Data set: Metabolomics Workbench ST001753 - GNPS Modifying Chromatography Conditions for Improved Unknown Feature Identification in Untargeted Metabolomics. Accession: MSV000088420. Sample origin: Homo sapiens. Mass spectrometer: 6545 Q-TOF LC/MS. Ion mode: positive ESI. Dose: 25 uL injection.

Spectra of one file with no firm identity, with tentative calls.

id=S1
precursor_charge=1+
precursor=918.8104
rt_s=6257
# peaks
46.0652=155, 47.0676=33, 74.0961=83, 81.0325=21, 81.0686=24,
83.0855=48 (C6H11+), 135.1154=28, 141.1259=31, 259.2009=35, 261.2218=21,
263.2349=53, 289.2513=40, 291.2205=23, 337.2690=21, 339.2857=64,
341.3033=56, 473.1703=38, 527.4780=35, 589.5151=27, 591.4844=25,
599.4960=62, 601.5180=1000 (C39H69O4+), 602.5186=54, 603.5350=471 (C39H71O4+), 604.5309=88 (C38H70NO4+),
605.5418=66, 617.5386=28, 619.5262=62, 631.4893=26, 637.4848=22,
729.5972=23, 757.4443=30, 865.7617=49 (C57H101O5+), 866.7478=30, 883.7733=487 (C57H103O6+),
884.7801=77
//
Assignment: Ion formula probably C57H108NO7+.

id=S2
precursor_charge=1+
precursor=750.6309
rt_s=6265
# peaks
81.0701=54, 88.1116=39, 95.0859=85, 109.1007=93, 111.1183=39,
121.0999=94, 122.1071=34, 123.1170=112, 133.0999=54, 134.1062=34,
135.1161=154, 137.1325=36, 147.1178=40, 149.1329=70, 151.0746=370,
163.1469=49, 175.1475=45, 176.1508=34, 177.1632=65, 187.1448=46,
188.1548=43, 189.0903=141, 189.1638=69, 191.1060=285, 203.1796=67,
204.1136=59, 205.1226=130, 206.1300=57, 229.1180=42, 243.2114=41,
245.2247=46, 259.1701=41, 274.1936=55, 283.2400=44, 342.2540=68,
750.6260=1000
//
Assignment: Low-mass fragments fit 137.1325 C10H17+, 135.1161 C10H15+, 123.1170 C9H15+, 109.1007 C8H13+, 95.0859 C7H11+, 88.1116 C5H14N+, 81.0701 C6H9+.

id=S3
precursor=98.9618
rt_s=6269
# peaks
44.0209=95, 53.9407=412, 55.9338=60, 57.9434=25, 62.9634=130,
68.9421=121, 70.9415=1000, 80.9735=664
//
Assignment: Likely inorganic or metal-containing ion. Estimated probability 0.80.

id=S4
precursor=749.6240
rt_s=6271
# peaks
81.0693=29 (C6H9+), 88.1105=34, 95.0862=97 (C7H11+), 107.0867=29, 109.1007=117 (C8H13+),
121.1007=29 (C9H13+), 123.1148=41, 135.1152=79, 149.1317=76 (C11H17+), 151.0750=169 (C9H11O2+),
157.1008=32 (C12H13+), 161.1306=40, 163.1479=53 (C12H19+), 173.1314=43 (C13H17+), 175.1477=38 (C13H19+),
177.1641=80 (C13H21+), 188.1527=31, 189.0898=121 (C12H13O2+), 191.1066=131 (C12H15O2+), 191.1801=49 (C14H23+),
192.1093=29, 203.1062=93 (C13H15O2+), 203.1805=42, 205.1220=97 (C13H17O2+), 217.1198=69,
217.1935=34, 245.2260=32 (C18H29+), 260.1724=28, 299.2006=33 (C20H27O2+), 341.2412=32,
393.2792=65 (C27H37O2+), 395.2953=30 (C27H39O2+), 407.2900=61, 557.4319=29, 599.4847=28,
749.6229=1000 (precursor)
//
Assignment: Ion formula probably C53H81O2+. Estimated probability 0.56.
Ranked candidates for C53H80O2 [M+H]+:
- Plastoquinone, CC(C)=CCCC(C)=CCCC(C)=CCCC(C)=CCCC(C)=CCCC(C)=CCCC(C)=CCCC(C)=CCCC(C)=CCC1=CC(=O)C(C)=C(C)C1=O: 39%
- something else: 61%

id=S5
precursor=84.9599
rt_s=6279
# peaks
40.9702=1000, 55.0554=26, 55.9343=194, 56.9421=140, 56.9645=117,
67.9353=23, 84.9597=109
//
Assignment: Likely inorganic or metal-containing ion. Estimated probability 0.80.

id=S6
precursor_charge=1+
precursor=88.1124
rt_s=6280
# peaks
41.0389=568 (C3H5+), 43.0546=557 (C3H7+), 44.0498=214 (C2H6N+), 46.0658=1000 (C2H8N+), 52.0172=20,
55.9345=104, 55.9566=55, 58.0655=76 (C3H8N+), 59.9303=25, 60.0812=160 (C3H10N+),
71.9292=26, 71.9501=26, 88.1117=123 (precursor)
//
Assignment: Likely formula C5H13N ([M+H]+, ion C5H14N+). Estimated probability 0.89.
Ranked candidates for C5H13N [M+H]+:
- N-ethylpropan-1-amine, CCCNCC: 16%
- N,N-dimethylpropan-1-amine, CCCN(C)C: 8%
- N-ethylpropan-2-amine, CCNC(C)C: 4%
- methanidyl-methyl-propan-2-ylazanium, [CH2-][NH+](C)C(C)C: 3%
- something else: 69%

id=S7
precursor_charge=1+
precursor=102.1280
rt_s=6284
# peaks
41.0391=93 (C3H5+), 44.0498=168 (C2H6N+), 46.0654=407 (C2H8N+), 51.9400=26, 57.0707=107 (C4H9+),
58.0657=1000 (C3H8N+), 72.0809=255 (C4H10N+), 73.0879=25, 74.0965=330 (C4H12N+), 102.1271=343 (precursor)
//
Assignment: Likely Triethylamine, CCN(CC)CC (C6H15N, [M+H]+). Estimated probability 0.80.
Ranked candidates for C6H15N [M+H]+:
- Triethylamine, CCN(CC)CC: 80%
- something else: 20%

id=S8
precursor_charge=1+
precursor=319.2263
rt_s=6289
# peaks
43.0545=1000 (C3H7+), 46.0647=203, 55.0190=127, 55.0543=155 (C4H7+), 67.0540=297 (C5H7+),
69.0698=200 (C5H9+), 71.0856=924 (C5H11+), 79.0538=431 (C6H7+), 81.0339=102 (C5H5O+), 81.0700=388 (C6H9+),
83.0484=131 (C5H7O+), 91.0533=224 (C7H7+), 93.0694=352 (C7H9+), 95.0853=157 (C7H11+), 99.0803=436 (C6H11O+),
105.0694=302 (C8H9+), 107.0493=195 (C7H7O+), 109.1014=105 (C8H13+), 117.0692=100 (C9H9+), 119.0845=265 (C9H11+),
121.0654=289 (C8H9O+), 123.0806=92 (C8H11O+), 147.0811=158 (C10H11O+), 147.1175=138 (C11H15+), 151.1108=277 (C10H15O+),
153.1264=151 (C10H17O+), 155.0831=99, 161.0985=169, 163.1097=161, 164.8725=157,
169.1024=86, 175.1484=88 (C13H19+), 185.1312=201, 187.1092=92, 254.8683=160,
256.9966=269
//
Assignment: Ion formula probably C20H31O3+. Estimated probability 0.74.

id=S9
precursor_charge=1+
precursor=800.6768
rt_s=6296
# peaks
57.0699=30, 67.0542=21, 161.1325=168 (C12H17+), 184.0748=50 (C12H10NO+), 501.3911=187,
502.4009=20, 527.4080=421 (C34H55O4+), 528.4107=64, 577.5172=1000 (C37H69O4+), 578.5232=130,
800.6740=129 (precursor)
//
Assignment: Ion formula probably C50H90NO6+.

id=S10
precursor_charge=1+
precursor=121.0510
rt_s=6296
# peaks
43.0292=31, 52.0187=40 (C3H2N+), 67.0291=144 (C3H3N2+), 77.0376=13, 94.0399=556 (C4H4N3+),
121.0507=1000 (precursor)
//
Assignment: Likely Purine, c1ncc2nc[nH]c2n1 (C5H4N4, [M+H]+). Estimated probability 0.86.
Ranked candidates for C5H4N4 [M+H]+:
- Purine, c1ncc2nc[nH]c2n1: 86%
- something else: 14%

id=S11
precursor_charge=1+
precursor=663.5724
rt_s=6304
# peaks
57.0697=24, 81.0697=44 (C6H9+), 95.0856=49 (C7H11+), 109.1008=47 (C8H13+), 123.1159=20,
135.1164=66 (C10H15+), 147.1165=78 (C11H15+), 149.1313=51 (C11H17+), 161.1321=88 (C12H17+), 175.1487=46 (C13H19+),
189.1620=40, 203.1789=36, 217.1927=29, 243.2100=70 (C18H27+), 247.2426=28,
257.2262=26, 259.2402=22, 277.2156=298 (C18H29O2+), 278.2224=21, 295.2260=162 (C18H31O3+),
369.3517=1000 (C27H45+), 370.3548=147, 495.2628=33, 607.3884=25
//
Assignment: Likely formula C45H74O3 ([M+H]+, ion C45H75O3+). Estimated probability 0.96.
Ranked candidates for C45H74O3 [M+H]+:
- CCCCCc1oc(CCCCCCC(=O)OC2CCC3(C)C(=CCC4C3CCC3(C)C(C(C)CCCC(C)C)CCC43)C2)c(C)c1C: 14%
- something else: 86%

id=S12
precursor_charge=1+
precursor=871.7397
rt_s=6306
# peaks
46.0659=56, 81.0689=27, 83.0854=30, 93.0712=45, 107.0855=21,
121.0996=25, 133.1012=20, 135.1155=71, 136.1196=21, 151.1129=26,
161.1314=22, 179.1424=420 (C12H19O+), 180.1438=45, 233.1724=21, 235.1676=50,
277.2166=1000 (C18H29O2+), 278.2193=117, 313.2676=21, 339.2914=20, 351.2495=32,
553.5073=27, 577.5179=621 (C37H69O4+), 578.5207=123, 589.4811=794 (C37H65O5+), 590.4829=115,
615.4966=766 (C39H67O5+), 616.4985=161, 871.7327=138 (precursor)
//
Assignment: Ion formula probably C55H99O7+.

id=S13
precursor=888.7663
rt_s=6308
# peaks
57.0693=32, 67.0538=39, 81.0690=60 (C6H9+), 99.0799=43 (C6H11O+), 107.0469=21,
121.0990=37, 135.1151=30, 137.1327=23, 161.1306=33, 179.1424=377 (C12H19O+),
235.1686=21, 277.2159=1000 (C18H29O2+), 278.2208=45, 283.0179=65, 341.3062=28,
576.5073=27, 577.5171=757 (C37H69O4+), 578.5208=93, 587.4637=47, 589.4809=899 (C37H65O5+),
590.4845=136, 591.4951=33, 601.5180=33, 602.5194=22, 603.5364=52,
606.5508=35, 615.3464=38, 615.4966=931 (C39H67O5+), 616.4984=108, 627.5291=23,
628.5370=136, 629.5480=220 (C41H73O4+), 843.4668=22, 871.7365=425 (C55H99O7+), 872.7423=111
//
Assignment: Likely formula C55H98O7 ([M+NH4]+, ion C55H102NO7+). Likely class: Glycerolipids. Estimated probability 0.98.

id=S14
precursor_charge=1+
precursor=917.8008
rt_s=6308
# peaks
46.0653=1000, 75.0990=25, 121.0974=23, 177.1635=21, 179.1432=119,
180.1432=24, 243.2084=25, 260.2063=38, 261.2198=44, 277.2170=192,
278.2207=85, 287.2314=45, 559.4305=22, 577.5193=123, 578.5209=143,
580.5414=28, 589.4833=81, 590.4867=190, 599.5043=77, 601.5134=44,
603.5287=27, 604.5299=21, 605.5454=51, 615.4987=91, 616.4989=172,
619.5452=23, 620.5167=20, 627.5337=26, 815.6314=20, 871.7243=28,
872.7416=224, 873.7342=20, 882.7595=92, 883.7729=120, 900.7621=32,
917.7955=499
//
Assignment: Mass differences fit C2H7N to 872.7416. Low-mass fragments fit 46.0653 C2H8N+.

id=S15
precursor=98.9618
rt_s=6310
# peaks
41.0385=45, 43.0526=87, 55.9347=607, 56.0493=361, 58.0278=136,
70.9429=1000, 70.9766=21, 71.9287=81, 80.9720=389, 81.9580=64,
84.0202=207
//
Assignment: Likely inorganic or metal-containing ion. Estimated probability 0.80.

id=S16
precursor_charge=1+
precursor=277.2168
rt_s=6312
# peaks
43.0546=335 (C3H7+), 53.0390=133 (C4H5+), 55.0546=353 (C4H7+), 57.0699=259 (C4H9+), 67.0544=682 (C5H7+),
69.0694=943 (C5H9+), 77.0395=83, 79.0541=502 (C6H7+), 81.0335=1000 (C5H5O+), 81.0701=828 (C6H9+),
82.9582=97, 83.0496=402 (C5H7O+), 85.1002=146 (C6H13+), 91.0538=274 (C7H7+), 93.0694=585 (C7H9+),
95.0490=766 (C6H7O+), 95.0852=337 (C7H11+), 97.1016=82 (C7H13+), 105.0701=398 (C8H9+), 107.0852=275 (C8H11+),
109.0640=183 (C7H9O+), 109.1009=302 (C8H13+), 111.0790=109, 117.0687=90 (C9H9+), 119.0859=252 (C9H11+),
121.1002=123 (C9H13+), 123.1158=171 (C9H15+), 125.0952=129 (C8H13O+), 133.1008=333 (C10H13+), 135.1165=291 (C10H15+),
147.1165=89 (C11H15+), 151.1105=322, 161.1314=172 (C12H17+), 165.1271=420 (C11H17O+), 183.8917=82,
277.2142=270 (precursor)
//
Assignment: Composition C18H29O2+; not identified further. A better scan would help confirm this. Estimated probability 0.95.
